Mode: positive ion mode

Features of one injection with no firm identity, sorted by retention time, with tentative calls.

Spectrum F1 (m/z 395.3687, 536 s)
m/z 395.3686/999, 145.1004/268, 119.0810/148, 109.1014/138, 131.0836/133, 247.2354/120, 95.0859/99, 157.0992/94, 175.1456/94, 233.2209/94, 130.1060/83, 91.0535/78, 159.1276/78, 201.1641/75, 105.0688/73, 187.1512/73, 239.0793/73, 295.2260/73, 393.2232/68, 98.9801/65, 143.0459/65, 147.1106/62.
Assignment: Fragments with one fitting formula: 145.1004 C11H13+, 119.0810 C4H11N2O2+, 91.0535 C7H7+. Commonly read as 91.0535 (benzyl or tropylium), though other structures fit.

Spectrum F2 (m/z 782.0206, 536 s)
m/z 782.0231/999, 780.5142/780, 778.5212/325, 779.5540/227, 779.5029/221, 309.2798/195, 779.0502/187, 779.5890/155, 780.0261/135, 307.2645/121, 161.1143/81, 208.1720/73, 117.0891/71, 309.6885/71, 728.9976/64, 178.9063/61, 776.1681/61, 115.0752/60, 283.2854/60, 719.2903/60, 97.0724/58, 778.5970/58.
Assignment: Fragments with one fitting formula: 115.0752 C6H11O2+.

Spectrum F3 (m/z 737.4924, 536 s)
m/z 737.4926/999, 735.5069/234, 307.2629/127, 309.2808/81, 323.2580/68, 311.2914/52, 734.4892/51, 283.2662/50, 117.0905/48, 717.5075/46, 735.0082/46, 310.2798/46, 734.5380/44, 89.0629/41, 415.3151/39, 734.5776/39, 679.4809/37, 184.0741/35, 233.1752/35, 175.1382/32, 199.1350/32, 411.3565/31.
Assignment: Fragments with one fitting formula: 117.0905 C6H13O2+.

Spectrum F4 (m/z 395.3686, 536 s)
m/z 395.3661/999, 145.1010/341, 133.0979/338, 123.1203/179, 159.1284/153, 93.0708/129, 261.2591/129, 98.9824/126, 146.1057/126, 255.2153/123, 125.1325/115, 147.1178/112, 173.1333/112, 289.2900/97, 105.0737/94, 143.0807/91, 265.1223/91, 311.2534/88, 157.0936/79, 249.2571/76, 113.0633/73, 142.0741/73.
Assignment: Tentative composition C29H47+. This scan alone may not settle the call.

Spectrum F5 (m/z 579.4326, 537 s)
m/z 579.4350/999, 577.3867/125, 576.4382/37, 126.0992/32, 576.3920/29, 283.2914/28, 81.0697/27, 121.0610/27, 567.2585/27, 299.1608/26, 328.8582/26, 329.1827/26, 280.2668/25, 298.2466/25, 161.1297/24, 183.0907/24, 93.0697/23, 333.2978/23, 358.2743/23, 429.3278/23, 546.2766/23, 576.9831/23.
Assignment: Fragments with one fitting formula: 93.0697 C7H9+, 81.0697 C6H9+.

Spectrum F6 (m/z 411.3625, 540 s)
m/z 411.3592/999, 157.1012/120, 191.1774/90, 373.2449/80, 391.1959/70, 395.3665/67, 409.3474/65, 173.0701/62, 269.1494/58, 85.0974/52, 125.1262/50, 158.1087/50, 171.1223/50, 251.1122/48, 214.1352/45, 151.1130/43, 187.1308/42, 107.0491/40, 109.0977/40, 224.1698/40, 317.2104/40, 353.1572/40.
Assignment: Tentative composition C29H47O+. This scan alone may not settle the call.

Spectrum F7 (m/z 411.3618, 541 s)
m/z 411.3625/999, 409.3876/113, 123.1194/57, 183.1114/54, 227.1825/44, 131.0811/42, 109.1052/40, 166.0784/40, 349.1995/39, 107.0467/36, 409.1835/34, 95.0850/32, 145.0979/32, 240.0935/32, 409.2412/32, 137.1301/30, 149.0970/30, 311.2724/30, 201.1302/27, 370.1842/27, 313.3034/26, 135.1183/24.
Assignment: Ion formula C29H47O+; adduct and structure open. This scan alone may not settle the call.

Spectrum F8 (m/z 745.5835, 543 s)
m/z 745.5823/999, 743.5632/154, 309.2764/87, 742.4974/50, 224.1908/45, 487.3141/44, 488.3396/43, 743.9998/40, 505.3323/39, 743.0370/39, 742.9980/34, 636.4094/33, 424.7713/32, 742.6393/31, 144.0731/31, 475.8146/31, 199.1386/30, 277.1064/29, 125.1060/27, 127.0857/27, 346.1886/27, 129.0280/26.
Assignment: Fragments with one fitting formula: 127.0857 C6H11N2O+.

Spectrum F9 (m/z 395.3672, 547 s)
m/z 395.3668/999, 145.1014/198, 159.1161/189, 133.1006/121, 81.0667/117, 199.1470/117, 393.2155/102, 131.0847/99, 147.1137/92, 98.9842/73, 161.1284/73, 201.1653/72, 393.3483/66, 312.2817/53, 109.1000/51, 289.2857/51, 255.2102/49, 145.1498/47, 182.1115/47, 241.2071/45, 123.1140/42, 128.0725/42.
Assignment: Ion formula C29H47+; adduct and structure open.

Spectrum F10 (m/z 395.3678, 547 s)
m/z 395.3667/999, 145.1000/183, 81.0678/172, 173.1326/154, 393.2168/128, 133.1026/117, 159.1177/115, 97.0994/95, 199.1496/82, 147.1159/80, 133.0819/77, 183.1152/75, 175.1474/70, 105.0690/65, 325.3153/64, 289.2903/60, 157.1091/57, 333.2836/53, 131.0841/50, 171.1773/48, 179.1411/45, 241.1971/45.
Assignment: Ion formula C29H47+; adduct and structure open. This scan alone may not settle the call.

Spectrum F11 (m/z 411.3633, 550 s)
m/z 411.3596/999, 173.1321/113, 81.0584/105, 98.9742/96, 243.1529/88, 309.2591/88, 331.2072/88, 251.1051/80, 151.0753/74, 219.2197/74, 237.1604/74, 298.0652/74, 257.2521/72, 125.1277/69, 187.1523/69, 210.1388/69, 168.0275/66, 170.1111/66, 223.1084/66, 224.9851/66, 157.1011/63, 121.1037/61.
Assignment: Tentative composition C29H47O+. This scan alone may not settle the call.

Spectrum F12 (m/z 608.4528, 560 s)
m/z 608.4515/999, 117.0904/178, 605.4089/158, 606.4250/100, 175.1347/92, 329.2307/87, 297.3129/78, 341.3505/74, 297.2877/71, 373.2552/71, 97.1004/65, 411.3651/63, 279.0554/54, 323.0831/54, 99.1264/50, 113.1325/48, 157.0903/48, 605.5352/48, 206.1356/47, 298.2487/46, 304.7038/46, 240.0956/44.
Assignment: Fragments with one fitting formula: 117.0904 C6H13O2+, 113.1325 C8H17+, 97.1004 C7H13+.

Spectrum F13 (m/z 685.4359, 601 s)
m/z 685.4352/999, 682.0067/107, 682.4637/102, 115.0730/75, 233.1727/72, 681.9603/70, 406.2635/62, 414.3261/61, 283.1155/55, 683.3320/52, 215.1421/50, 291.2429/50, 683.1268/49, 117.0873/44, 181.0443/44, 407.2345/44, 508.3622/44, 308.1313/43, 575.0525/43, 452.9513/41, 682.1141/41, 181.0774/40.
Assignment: Ion formula C42H63NaO4P+; adduct and structure open. This ion alone may not settle the call.

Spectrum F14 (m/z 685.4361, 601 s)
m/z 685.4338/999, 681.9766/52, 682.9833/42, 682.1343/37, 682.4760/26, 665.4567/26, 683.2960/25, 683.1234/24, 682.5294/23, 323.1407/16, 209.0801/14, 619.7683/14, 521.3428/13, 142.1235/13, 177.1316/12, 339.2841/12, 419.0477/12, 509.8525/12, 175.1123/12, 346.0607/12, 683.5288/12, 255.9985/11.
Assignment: Ion formula C42H63NaO4P+; adduct and structure open. This ion alone may not settle the call.

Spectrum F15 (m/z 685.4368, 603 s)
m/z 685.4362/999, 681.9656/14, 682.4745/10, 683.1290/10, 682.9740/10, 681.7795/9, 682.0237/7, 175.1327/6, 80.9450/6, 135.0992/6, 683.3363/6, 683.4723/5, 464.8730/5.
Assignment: Ion formula C42H63NaO4P+; adduct and structure open. This ion alone may not settle the call.

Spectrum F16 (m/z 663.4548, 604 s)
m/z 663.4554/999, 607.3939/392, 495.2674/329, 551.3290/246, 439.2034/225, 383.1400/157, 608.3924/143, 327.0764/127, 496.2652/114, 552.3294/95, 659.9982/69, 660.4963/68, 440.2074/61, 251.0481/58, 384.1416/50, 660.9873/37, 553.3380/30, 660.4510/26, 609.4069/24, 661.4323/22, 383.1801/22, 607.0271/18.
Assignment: Likely Tris(2,4-di-tert-butylphenyl)phosphate, CC(C)(C)c1ccc(OP(=O)(Oc2ccc(C(C)(C)C)cc2C(C)(C)C)Oc2ccc(C(C)(C)C)cc2C(C)(C)C)c(C(C)(C)C)c1 (C42H63O4P, [M+H]+).

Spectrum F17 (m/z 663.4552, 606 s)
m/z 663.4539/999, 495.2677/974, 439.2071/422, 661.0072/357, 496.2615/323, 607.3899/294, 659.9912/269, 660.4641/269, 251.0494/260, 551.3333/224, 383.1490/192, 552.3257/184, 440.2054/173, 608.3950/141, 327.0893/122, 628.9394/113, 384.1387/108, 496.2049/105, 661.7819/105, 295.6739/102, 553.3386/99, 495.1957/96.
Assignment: Tentative composition C42H64O4P+.

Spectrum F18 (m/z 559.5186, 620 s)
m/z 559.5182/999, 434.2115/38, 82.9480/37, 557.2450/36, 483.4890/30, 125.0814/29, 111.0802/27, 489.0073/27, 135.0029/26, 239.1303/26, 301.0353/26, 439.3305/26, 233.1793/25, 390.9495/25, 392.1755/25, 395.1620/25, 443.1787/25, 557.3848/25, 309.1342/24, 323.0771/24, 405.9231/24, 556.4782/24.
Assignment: Tentative composition C34H68N2NaO2+. This ion alone may not settle the call.

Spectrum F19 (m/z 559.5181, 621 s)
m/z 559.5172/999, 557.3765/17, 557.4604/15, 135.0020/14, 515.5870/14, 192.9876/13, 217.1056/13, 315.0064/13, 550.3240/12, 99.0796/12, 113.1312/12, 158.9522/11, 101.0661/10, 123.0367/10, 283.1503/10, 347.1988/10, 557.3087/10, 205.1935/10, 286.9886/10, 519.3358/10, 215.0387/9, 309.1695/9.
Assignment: Tentative composition C34H68N2NaO2+. This ion alone may not settle the call.

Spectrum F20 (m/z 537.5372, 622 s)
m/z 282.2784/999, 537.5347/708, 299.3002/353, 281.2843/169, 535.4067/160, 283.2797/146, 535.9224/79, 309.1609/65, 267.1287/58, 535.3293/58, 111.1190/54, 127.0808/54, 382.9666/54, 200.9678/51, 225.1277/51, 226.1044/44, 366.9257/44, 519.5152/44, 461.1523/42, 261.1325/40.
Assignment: C34H69N2O2+; most likely C34H68N2O2 as [M+H]+. No structure assigned. This scan alone may not settle the call.
Possible structures for C34H68N2O2 [M+H]+ (probability): 0.31 N-[2-(hexadecanoylamino)ethyl]hexadecanamide, CCCCCCCCCCCCCCCC(=O)NCCNC(=O)CCCCCCCCCCCCCCC; 0.04 2-hexyl-N-[2-(2-hexyldecanoylamino)ethyl]decanamide, CCCCCCCCC(CCCCCC)C(=O)NCCNC(=O)C(CCCCCC)CCCCCCCC; 0.65 other
Peaks: 282.2784 C18H36NO+; 537.5347 C34H69N2O2+ precursor
